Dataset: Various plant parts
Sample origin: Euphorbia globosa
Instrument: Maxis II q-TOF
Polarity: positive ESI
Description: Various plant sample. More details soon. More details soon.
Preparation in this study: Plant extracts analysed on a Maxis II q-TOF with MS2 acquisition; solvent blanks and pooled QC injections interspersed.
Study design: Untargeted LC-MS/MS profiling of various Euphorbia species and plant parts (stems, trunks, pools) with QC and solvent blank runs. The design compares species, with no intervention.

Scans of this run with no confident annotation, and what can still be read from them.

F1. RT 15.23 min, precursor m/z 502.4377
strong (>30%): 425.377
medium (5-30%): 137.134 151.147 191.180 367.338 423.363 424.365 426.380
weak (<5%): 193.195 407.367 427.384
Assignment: Candidate ion formulas, none certain: C31H56N3O2+ (93% of fragment height). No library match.

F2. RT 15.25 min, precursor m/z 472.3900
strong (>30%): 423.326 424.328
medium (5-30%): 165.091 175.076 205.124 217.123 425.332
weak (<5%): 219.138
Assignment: Candidate ion formulas, none certain: C29H50N3O2+ (85% of fragment height). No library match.

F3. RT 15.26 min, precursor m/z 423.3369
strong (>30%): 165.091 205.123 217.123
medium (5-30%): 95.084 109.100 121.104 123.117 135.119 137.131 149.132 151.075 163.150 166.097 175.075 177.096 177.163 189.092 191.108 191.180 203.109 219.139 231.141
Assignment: No confident formula. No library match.
